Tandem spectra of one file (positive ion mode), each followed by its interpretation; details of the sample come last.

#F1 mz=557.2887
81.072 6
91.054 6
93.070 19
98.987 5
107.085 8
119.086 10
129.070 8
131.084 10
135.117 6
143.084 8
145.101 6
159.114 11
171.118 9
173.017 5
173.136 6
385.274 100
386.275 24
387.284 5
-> A weak lead: LPG 22:6, C28H45O9P, [M+H]+. tR 6.3 min.
Assigned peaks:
- 385.274 C25H37O3+ (loss of C3H9O6P)
- 145.101 C11H13+
- 135.117 C10H15+
- 131.084 C10H11+
- 129.070 C10H9+
- 119.086 C9H11+
- 107.085 C8H11+
- 93.070 C7H9+
- 91.054 C7H7+

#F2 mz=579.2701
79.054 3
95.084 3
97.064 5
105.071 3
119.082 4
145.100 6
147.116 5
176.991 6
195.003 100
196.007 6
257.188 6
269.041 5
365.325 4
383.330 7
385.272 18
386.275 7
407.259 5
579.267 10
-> A weak lead: LPG 22:6, C28H45O9P, [M+Na]+. A better scan would help confirm this. tR 6.3 min.
Assigned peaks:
- 579.267 precursor
- 383.330 C27H43O+ (loss of CH2NaO8P)
- 195.003 C3H9NaO6P+
- 176.991 C3H7NaO5P+
- 147.116 C11H15+
- 145.100 C11H13+
- 97.064 C6H9O+

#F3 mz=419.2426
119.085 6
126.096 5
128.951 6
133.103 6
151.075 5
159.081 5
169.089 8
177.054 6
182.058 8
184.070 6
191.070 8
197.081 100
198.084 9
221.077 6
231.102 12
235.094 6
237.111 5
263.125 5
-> Ion formula probably C24H35O6+. tR 6.8 min.
Assigned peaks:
- 237.111 C13H17O4+ (loss of C11H18O2)
- 231.102 C14H15O3+ (loss of C10H20O3)
- 197.081 C10H13O4+
- 191.070 C11H11O3+
- 177.054 C10H9O3+
- 151.075 C9H11O2+
- 119.085 C9H11+

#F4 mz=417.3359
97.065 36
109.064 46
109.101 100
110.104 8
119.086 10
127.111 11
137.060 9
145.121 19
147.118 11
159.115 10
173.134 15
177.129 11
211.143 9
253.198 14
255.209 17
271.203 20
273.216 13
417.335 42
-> Ion formula probably C27H45O3+. The call may need more than this one scan. tR 7.2 min.
Assigned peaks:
- 417.335 precursor
- 137.060 C8H9O2+
- 127.111 C8H15O+
- 119.086 C9H11+
- 109.101 C8H13+
- 109.064 C7H9O+
- 97.065 C6H9O+

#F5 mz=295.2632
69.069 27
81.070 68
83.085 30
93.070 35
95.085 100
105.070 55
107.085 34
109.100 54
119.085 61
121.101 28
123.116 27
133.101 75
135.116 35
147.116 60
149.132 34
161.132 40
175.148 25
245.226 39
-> Ion C19H35O2+, likely [M+H]+ of C19H34O2; structure open. tR 7.6 min.
Assigned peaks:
- 245.226 C18H29+ (loss of CH6O2)
- 161.132 C12H17+ (loss of C7H18O2)
- 149.132 C11H17+ (loss of C8H18O2)
- 147.116 C11H15+ (loss of C8H20O2)
- 135.116 C10H15+ (loss of C9H20O2)
- 133.101 C10H13+ (loss of C9H22O2)
- 123.116 C9H15+ (loss of C10H20O2)
- 121.101 C9H13+ (loss of C10H22O2)
- 119.085 C9H11+ (loss of C10H24O2)
- 109.100 C8H13+ (loss of C11H22O2)
- 107.085 C8H11+ (loss of C11H24O2)
- 105.070 C8H9+ (loss of C11H26O2)
- 95.085 C7H11+
- 93.070 C7H9+
- 83.085 C6H11+
- 81.070 C6H9+
- 69.069 C5H9+

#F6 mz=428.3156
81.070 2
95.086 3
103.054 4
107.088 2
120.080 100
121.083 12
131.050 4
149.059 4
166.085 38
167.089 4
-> A weak lead: FA 18:2 amide of phenylalanine, C27H41NO3, [M+H]+. tR 7.9 min.
Assigned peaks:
- 166.085 C9H12NO2+
- 149.059 C9H9O2+
- 131.050 C9H7O+
- 120.080 C8H10N+

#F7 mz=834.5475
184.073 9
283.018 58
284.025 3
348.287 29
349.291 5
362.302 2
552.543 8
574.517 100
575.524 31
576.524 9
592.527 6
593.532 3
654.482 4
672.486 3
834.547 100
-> A weak lead: PI-Cer 35:0;O3, C41H82NO12P, [M+Na]+. Another ion of the same compound would help confirm this. tR 8.2 min.
Assigned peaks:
- 834.547 precursor
- 575.524 C34H71O6+
- 348.287 C20H39NNaO2+
- 283.018 C6H13NaO9P+

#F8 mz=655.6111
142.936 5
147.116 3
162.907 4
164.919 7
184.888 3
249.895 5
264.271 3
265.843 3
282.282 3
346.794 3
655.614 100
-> Likely inorganic or metal-containing ion. tR 9.1 min.

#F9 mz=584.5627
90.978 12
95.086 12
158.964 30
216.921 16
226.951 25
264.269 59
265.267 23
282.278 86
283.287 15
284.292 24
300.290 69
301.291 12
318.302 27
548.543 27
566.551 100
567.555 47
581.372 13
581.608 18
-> Ion C36H74NO4+, likely [M+H]+ of C36H73NO4; structure open. tR 10.8 min.

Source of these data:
Organism or sample type: Mus musculus
MS platform: maXis
Health: unhealthy (Salmonella infected)
Extract: 50% methanol
Material: feces
Time: day 15
Treatment: Salmonella infection
Sex: female
Method: C18 reverse phase, positive ESI, Bruker maXis Impact
Study: SEED - Mouse Fecal Samples
